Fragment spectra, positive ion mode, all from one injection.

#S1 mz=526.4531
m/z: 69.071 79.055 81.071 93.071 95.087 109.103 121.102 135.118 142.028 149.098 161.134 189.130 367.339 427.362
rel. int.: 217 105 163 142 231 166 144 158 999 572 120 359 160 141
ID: By mass alone: 135.118 C10H15+, 121.102 C9H13+, 109.103 C8H13+, 95.087 C7H11+, 93.071 C7H9+, 81.071 C6H9+, 79.055 C6H7+, 69.071 C5H9+. No formula scored well. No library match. Elutes at 401 s.

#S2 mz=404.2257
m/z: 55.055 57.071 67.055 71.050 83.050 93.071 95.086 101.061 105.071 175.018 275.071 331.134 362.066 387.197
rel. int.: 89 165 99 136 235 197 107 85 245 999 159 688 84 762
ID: Mass differences fit NH3 to 387.197. By mass alone: 105.071 C8H9+, 101.061 C5H9O2+, 95.086 C7H11+, 93.071 C7H9+, 71.050 C4H7O+, 67.055 C5H7+, 57.071 C4H9+, 55.055 C4H7+. Ranked ion formulas (unconfirmed): C26H30NO3+ 0.24. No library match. Elutes at 403 s.

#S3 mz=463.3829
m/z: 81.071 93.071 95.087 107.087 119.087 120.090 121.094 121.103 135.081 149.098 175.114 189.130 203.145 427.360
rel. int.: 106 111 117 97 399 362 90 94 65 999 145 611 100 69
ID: Composition C29H51O4+; not identified further. A better scan would help confirm this. Some main peaks are unassigned, so the spectrum may be mixed. Elutes at 404 s.

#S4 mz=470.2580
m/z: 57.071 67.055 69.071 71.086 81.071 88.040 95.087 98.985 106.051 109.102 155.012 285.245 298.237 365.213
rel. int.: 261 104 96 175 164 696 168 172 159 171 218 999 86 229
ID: By mass alone: 109.102 C8H13+, 95.087 C7H11+, 88.040 C3H6NO2+, 81.071 C6H9+, 71.086 C5H11+, 69.071 C5H9+, 67.055 C5H7+, 57.071 C4H9+. Ranked ion formulas (unconfirmed): C24H40NO6S+ 0.37. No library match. Elutes at 435 s.

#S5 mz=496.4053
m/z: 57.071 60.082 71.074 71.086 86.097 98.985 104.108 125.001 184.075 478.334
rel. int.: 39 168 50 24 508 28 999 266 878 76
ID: By mass alone: 104.108 C5H14NO+, 86.097 C5H12N+, 60.082 C3H10N+. No formula scored well. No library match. Elutes at 460 s.

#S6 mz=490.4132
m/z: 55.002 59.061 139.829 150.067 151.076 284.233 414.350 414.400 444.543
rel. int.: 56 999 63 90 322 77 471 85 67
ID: Ranked ion formulas (unconfirmed): C28H52N5O2+ 0.56. If right, neutral C28H51N5O2, [M+H]+. If C28H52N5O2+: main product ions: 414.350 C26H44N3O+, 284.233 C15H30N3O2+, 151.076 C9H11O2+, 150.067 C7H8N3O+, 59.061 C2H7N2+. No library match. Elutes at 551 s.

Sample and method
Sample origin: Mus musculus
Instrument: Q Exactive
Study: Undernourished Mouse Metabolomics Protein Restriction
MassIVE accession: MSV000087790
